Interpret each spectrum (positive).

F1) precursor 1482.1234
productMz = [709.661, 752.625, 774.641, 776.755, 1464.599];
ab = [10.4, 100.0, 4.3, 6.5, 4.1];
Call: Tentative composition C82H160N2NaO14P2+. This ion alone may not settle the call. Much of the strong signal is not assigned to this ion. Elutes at 60.8 min.

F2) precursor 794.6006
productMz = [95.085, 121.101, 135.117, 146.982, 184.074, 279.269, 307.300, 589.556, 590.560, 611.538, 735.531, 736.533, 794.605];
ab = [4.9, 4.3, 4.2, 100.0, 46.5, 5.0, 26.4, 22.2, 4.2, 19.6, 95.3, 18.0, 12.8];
ann = ["C7H11+", "C9H13+", "C10H15+", "C2H5NaO4P+", "", "C19H35O+", "C21H39O+", "", "", "", "C41H77NaO7P+", "", "C44H86NNaO7P+ precursor"]
Call: Tentatively the lipid PC O-36:2 (C44H86NO7P, [M+Na]+). Elutes at 60.8 min.

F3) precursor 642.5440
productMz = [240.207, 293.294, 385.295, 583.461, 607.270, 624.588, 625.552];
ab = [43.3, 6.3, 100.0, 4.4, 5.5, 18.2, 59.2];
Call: Tentative composition C41H72NO4+. Elutes at 60.9 min.

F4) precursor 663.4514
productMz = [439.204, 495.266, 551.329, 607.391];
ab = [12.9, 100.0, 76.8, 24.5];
ann = ["C26H32O4P+", "C30H40O4P+", "C34H48O4P+", "C38H56O4P+"]
Call: [M+H]+ of C42H63O4P; probably Tris(2,4-di-tert-butylphenyl)phosphate, CC(C)(C)c1ccc(OP(=O)(Oc2ccc(C(C)(C)C)cc2C(C)(C)C)Oc2ccc(C(C)(C)C)cc2C(C)(C)C)c(C(C)(C)C)c1 or a near isomer. Elutes at 60.9 min.
Structure candidates for C42H63O4P [M+H]+, most likely first: Tris(2,4-di-tert-butylphenyl)phosphate, CC(C)(C)c1ccc(OP(=O)(Oc2ccc(C(C)(C)C)cc2C(C)(C)C)Oc2ccc(C(C)(C)C)cc2C(C)(C)C)c(C(C)(C)C)c1, p=0.40 | tris(3,5-ditert-butylphenyl) phosphate, CC(C)(C)c1cc(OP(=O)(Oc2cc(C(C)(C)C)cc(C(C)(C)C)c2)Oc2cc(C(C)(C)C)cc(C(C)(C)C)c2)cc(C(C)(C)C)c1, p=0.04 | something else, p=0.56

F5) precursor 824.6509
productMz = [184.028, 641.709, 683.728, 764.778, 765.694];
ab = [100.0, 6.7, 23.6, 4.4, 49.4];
ann = ["C8H9O3P+•", "", "", "", ""]
Call: Tentative composition C48H91NO7P+. This scan alone may not settle the call. Elutes at 61.0 min.

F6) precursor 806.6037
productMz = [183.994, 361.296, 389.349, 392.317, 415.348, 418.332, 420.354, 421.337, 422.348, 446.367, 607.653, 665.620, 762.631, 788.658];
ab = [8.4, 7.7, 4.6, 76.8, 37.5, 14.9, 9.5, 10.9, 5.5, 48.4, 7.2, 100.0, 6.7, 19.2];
ann = ["", "", "", "C24H42NO3+", "", "C26H44NO3+", "", "", "", "", "", "", "", ""]
Call: Tentative composition C47H85NO7P+. Elutes at 61.0 min.

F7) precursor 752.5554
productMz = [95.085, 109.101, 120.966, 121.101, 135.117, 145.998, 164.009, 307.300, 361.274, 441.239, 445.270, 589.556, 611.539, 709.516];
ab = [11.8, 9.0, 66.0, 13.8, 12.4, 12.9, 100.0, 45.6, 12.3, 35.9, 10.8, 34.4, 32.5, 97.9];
ann = ["C7H11+", "C8H13+", "", "C9H13+", "C10H15+", "C2H6NNaO3P+", "C2H8NNaO4P+", "C21H39O+", "C23H37O3+", "C21H39NaO6P+", "", "C39H73O3+", "C39H72NaO3+", "C39H75NaO7P+"]
Call: Tentative composition C41H80NNaO7P+. Likely class: Glycerophospholipids. This ion alone may not settle the call. Elutes at 61.1 min.

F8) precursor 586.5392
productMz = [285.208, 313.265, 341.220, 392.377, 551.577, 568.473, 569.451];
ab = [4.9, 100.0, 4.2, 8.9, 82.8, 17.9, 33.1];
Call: Tentative composition C35H72NO5+. This scan alone may not settle the call. Much of the strong signal is not assigned to this ion. Elutes at 61.1 min.

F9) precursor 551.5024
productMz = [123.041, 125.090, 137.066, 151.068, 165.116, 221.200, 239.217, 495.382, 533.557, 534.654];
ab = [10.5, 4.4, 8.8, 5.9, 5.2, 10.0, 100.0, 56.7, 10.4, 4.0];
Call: Composition C35H67O4+; not identified further. This scan alone may not settle the call. Elutes at 61.2 min.

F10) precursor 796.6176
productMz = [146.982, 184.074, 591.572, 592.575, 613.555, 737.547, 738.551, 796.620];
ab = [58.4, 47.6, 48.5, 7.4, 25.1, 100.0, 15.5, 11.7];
ann = ["C2H5NaO4P+", "", "C39H75O3+", "", "", "C41H79NaO7P+", "", "C44H88NNaO7P+ precursor"]
Call: Tentative composition C44H88NNaO7P+. Likely class: Glycerophospholipids. Elutes at 61.2 min.

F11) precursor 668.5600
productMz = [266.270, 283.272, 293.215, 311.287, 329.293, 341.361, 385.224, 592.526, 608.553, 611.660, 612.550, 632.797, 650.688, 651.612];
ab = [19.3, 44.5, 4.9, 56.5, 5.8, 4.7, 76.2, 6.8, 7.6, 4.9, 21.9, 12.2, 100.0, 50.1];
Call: Tentative composition C43H74NO4+. This scan alone may not settle the call. Elutes at 61.2 min.

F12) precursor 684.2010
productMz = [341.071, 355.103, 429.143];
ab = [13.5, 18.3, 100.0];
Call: Likely siloxane background ion. This scan alone may not settle the call. Elutes at 61.3 min.

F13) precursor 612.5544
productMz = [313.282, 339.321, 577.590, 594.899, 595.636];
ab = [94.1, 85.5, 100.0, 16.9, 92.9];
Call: Tentative composition C37H74NO5+. Much of the strong signal is not assigned to this ion. Elutes at 61.3 min.

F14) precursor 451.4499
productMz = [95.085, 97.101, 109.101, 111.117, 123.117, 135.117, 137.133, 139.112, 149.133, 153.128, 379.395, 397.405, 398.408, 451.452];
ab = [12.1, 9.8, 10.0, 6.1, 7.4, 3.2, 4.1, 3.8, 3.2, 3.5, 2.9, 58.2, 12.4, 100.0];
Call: Candidate ion formulas, none certain: C30H59O2+ 0.89. Under C30H59O2+: main product ions: 397.405 C26H53O2+, 379.395 C26H51O+, 153.128 C10H17O+, 149.133 C11H17+, 139.112 C9H15O+, 137.133 C10H17+, 135.117 C10H15+, 123.117 C9H15+, 111.117 C8H15+, 109.101 C8H13+, 97.101 C7H13+, 95.085 C7H11+. Elutes at 61.4 min.

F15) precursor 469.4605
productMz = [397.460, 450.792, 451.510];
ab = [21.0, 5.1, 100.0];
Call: Tentative composition C30H61O3+. This scan alone may not settle the call. Much of the strong signal is not assigned to this ion. Elutes at 61.4 min.

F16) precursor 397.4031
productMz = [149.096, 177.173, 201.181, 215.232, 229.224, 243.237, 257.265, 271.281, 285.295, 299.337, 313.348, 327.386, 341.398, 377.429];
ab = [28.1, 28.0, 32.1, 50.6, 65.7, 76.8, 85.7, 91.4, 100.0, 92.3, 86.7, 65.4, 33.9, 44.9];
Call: Tentative composition C26H53O2+. Much of the strong signal is not assigned to this ion. Elutes at 61.4 min.

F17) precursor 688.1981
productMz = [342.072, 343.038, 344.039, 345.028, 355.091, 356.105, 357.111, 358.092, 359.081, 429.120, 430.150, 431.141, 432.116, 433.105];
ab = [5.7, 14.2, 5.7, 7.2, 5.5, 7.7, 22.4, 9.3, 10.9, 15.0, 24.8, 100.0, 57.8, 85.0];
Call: Candidate ion formulas, none certain: C29H39NO16P+ 0.19. Elutes at 61.4 min.

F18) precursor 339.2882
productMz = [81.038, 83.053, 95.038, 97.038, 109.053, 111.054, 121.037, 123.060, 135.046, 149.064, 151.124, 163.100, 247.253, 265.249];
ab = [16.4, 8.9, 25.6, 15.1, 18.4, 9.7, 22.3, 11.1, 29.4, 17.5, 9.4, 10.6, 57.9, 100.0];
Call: Composition C21H39O3+; not identified further. This scan alone may not settle the call. Much of the strong signal is not assigned to this ion. Elutes at 61.5 min.

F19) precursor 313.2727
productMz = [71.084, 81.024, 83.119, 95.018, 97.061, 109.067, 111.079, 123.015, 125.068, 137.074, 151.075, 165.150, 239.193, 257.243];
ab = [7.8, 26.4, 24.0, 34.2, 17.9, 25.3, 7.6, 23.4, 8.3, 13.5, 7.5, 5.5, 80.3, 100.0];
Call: Tentative composition C19H37O3+. This scan alone may not settle the call. Much of the strong signal is not assigned to this ion. Elutes at 61.5 min.

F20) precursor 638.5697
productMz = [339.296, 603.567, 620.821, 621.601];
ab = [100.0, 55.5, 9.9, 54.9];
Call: Tentative composition C39H76NO5+. Much of the strong signal is not assigned to this ion. Elutes at 61.7 min.

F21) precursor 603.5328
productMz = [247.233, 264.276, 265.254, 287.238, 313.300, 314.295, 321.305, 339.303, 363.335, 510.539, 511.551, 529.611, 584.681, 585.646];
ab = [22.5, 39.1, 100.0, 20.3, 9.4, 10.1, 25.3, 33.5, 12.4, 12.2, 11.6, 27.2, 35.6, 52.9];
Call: Tentative composition C39H71O4+. Elutes at 61.7 min.

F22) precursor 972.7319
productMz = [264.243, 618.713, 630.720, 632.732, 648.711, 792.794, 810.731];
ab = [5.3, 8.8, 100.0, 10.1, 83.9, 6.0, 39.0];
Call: Composition C54H102NO13+; not identified further. This scan alone may not settle the call. Elutes at 61.7 min.

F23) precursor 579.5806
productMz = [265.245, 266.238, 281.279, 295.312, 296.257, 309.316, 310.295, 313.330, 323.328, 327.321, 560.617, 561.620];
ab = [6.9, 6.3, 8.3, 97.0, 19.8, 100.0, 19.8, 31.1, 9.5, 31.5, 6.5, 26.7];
ann = ["", "", "", "C19H39N2+", "", "C21H41O+", "", "", "", "", "", ""]
Call: Tentative composition C37H75N2O2+. Elutes at 61.8 min.

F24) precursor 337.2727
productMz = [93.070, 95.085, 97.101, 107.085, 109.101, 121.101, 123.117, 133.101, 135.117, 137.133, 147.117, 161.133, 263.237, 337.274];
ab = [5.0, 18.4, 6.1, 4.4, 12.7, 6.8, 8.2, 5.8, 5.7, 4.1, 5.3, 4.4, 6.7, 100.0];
ann = ["C7H9+", "C7H11+", "C7H13+", "C8H11+", "C8H13+", "C9H13+", "C9H15+", "C10H13+", "C10H15+", "C10H17+", "C11H15+", "C12H17+", "C18H31O+", "C21H37O3+ precursor"]
Call: Likely the lipid MG 18:2 (C21H38O4, [M+H-H2O]+). Elutes at 61.8 min.

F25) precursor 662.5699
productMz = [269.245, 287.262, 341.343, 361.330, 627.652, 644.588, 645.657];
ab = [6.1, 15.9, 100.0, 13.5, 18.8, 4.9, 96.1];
ann = ["", "C20H33N+•", "C22H45O2+", "C21H45O4+", "", "", ""]
Call: Tentative composition C41H76NO5+. Elutes at 61.8 min.

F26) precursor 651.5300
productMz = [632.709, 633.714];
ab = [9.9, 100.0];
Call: Tentative composition C41H72NaO4+. This ion alone may not settle the call. Elutes at 62.1 min.

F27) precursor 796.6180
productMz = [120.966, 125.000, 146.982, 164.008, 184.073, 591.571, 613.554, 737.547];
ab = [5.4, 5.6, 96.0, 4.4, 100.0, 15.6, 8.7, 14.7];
ann = ["", "", "C2H5NaO4P+", "C2H8NNaO4P+", "", "", "", "C41H79NaO7P+"]
Call: Tentative composition C44H88NNaO7P+. Likely class: Glycerophospholipids. Elutes at 62.3 min.

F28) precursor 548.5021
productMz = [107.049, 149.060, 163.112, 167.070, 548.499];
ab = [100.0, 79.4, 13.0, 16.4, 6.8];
ann = ["C7H7O+", "C9H9O2+", "C11H15O+", "C9H11O3+", "C35H66NO3+ precursor"]
Call: [M+NH4]+ of C35H62O3; probably Irganox 1076, CCCCCCCCCCCCCCCCCCOC(=O)CCc1cc(C(C)(C)C)c(O)c(C(C)(C)C)c1 or a near isomer. Likely class: Fatty Acyls. Elutes at 62.4 min.
Structure candidates for C35H62O3 [M+NH4]+, most likely first: Irganox 1076, CCCCCCCCCCCCCCCCCCOC(=O)CCc1cc(C(C)(C)C)c(O)c(C(C)(C)C)c1, p=0.81 | something else, p=0.19

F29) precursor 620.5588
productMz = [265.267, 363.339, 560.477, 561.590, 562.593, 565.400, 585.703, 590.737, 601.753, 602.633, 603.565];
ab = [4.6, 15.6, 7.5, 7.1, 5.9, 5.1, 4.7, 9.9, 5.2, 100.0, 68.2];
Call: Tentative composition C39H74NO4+. Elutes at 62.5 min.

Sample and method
Source: Homo sapiens
Instrument: LTQ Orbitrap Velos
This injection: method: lipidomics, positive mode; time: 24 hours; material: Calu-3 2B4 cells; treatment: MERS-CoV expressing RFP infection
Dataset: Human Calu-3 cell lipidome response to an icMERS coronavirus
